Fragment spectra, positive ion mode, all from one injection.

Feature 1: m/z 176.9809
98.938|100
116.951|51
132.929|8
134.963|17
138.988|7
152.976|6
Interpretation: Likely inorganic or metal-containing ion. Estimated probability 0.80. Retention time: 3 s.

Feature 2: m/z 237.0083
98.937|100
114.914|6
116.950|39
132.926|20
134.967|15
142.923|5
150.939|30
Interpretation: Likely inorganic or metal-containing ion. Estimated probability 0.80. Retention time: 11 s.

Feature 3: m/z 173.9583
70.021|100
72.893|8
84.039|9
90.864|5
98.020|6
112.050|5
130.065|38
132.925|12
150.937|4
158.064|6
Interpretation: Likely inorganic or metal-containing ion. A better scan would help confirm this. Estimated probability 0.76. Retention time: 12 s.

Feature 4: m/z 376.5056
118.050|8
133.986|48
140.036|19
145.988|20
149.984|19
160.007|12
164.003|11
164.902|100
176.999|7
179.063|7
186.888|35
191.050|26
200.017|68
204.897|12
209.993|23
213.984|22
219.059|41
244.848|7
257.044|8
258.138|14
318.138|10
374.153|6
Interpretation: Likely inorganic or metal-containing ion. A better scan would help confirm this. Estimated probability 0.78. Retention time: 13 s.

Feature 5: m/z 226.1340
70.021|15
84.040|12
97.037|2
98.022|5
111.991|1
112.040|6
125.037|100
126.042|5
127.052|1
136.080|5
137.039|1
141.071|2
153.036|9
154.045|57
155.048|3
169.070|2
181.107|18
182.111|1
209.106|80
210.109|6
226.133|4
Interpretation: Ion formula probably C14H16N3+. A better scan would help confirm this. Retention time: 20 s.

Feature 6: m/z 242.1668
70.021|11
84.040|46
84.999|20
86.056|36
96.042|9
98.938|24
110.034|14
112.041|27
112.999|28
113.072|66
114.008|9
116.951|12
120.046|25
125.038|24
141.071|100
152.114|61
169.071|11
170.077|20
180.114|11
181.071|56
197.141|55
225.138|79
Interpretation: No formula scored well. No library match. Retention time: 31 s.

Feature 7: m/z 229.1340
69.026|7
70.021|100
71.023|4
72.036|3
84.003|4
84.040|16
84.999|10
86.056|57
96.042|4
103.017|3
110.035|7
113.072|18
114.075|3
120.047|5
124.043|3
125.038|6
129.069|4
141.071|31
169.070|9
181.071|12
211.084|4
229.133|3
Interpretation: No formula scored well. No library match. Retention time: 33 s.

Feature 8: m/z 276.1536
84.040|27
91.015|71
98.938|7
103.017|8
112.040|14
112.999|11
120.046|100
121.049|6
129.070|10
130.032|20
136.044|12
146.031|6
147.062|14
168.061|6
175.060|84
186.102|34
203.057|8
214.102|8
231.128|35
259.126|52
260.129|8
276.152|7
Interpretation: Precursor loses NH3 to 259.126. By mass alone: 129.070 C10H9+. No formula scored well. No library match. Retention time: 38 s.

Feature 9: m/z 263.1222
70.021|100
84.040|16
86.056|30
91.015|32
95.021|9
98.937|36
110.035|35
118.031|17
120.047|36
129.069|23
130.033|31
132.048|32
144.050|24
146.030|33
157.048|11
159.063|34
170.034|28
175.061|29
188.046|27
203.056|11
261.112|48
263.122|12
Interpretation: By mass alone: 129.069 C10H9+, 110.035 C4H4N3O+. No formula scored well. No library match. Retention time: 57 s.

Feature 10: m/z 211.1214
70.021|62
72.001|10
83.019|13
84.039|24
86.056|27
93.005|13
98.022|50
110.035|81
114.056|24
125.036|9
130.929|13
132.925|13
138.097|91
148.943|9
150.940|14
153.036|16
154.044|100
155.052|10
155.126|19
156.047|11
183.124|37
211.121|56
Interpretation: No formula scored well. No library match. Retention time: 65 s.

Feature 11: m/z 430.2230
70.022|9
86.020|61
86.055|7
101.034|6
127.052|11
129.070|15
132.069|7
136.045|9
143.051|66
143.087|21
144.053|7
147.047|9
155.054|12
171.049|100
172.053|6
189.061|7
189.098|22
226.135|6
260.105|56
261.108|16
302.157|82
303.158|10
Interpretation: By mass alone: 129.070 C10H9+, 101.034 C3H5N2O2+. No formula scored well. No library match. Retention time: 70 s.

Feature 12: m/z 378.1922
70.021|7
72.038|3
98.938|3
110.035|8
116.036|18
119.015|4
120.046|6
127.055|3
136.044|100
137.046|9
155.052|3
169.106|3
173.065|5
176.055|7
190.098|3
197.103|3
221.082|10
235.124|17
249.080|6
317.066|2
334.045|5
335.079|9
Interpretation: Reads as magnesium adduct ion (MgC11H31N4O7Na+). A better scan would help confirm this. Estimated probability 0.73. Retention time: 85 s.

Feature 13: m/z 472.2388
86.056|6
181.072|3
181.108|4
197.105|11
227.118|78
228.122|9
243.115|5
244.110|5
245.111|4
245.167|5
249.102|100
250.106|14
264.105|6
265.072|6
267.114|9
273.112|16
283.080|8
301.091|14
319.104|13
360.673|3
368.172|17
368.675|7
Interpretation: No formula scored well. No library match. Retention time: 108 s.

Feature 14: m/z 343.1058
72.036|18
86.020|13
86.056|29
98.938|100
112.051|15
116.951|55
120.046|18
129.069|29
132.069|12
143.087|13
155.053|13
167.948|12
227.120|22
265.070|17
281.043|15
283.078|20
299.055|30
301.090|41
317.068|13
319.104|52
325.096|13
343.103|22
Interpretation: By mass alone: 112.051 C4H6N3O+. No formula scored well. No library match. Retention time: 111 s.

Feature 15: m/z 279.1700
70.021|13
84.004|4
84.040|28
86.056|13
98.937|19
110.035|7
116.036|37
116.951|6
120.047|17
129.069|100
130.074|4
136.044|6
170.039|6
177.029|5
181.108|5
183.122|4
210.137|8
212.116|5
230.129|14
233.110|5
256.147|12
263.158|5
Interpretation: By mass alone: 129.069 C10H9+. No formula scored well. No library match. Retention time: 144 s.

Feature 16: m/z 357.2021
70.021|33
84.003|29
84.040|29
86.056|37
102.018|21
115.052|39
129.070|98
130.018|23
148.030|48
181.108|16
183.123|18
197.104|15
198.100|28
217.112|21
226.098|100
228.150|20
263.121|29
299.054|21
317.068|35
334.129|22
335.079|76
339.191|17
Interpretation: Precursor loses H2O to 339.191. By mass alone: 129.070 C10H9+. No formula scored well. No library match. Retention time: 146 s.

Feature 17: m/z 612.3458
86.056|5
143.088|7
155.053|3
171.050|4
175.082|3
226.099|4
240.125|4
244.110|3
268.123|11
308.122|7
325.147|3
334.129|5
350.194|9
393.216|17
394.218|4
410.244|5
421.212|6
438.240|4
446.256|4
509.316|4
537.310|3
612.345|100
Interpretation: No formula scored well. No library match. Retention time: 147 s.

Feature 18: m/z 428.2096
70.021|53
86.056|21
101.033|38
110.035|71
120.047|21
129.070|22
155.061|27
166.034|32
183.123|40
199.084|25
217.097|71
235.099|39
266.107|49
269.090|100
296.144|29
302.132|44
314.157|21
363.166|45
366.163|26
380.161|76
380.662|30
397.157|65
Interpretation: Reads as calcium adduct ion (CaC17H39NO6Cl+). Estimated probability 0.59. Retention time: 150 s.

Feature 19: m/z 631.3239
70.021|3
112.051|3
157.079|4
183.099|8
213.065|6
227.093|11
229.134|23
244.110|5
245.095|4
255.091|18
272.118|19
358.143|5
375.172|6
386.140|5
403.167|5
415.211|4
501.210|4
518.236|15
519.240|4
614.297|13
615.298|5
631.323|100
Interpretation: Precursor loses NH3 to 614.297. No formula scored well. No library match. Retention time: 153 s.

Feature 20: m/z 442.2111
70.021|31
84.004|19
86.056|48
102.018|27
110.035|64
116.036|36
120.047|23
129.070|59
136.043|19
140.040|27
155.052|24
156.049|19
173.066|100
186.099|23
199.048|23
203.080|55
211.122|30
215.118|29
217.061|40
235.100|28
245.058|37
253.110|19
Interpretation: By mass alone: 129.070 C10H9+, 102.018 C3H4NO3+. No formula scored well. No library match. Retention time: 157 s.

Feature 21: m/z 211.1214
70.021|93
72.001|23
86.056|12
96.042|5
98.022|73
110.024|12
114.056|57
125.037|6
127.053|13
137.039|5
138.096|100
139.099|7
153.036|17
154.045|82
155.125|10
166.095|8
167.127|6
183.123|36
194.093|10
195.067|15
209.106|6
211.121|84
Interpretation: Precursor loses NH3 to 194.093. No formula scored well. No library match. Retention time: 161 s.

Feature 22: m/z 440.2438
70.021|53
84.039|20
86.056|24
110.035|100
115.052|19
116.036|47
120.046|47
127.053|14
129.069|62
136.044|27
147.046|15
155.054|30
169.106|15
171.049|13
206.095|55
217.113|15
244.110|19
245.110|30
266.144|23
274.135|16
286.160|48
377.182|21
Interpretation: By mass alone: 129.069 C10H9+, 110.035 C4H4N3O+. No formula scored well. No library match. Retention time: 165 s.

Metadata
Species: Paenibacillus
Instrument: impact HD
Time: 96 h
Treatment: no additive
Material: bacterial culture extract
Medium: BHI
Data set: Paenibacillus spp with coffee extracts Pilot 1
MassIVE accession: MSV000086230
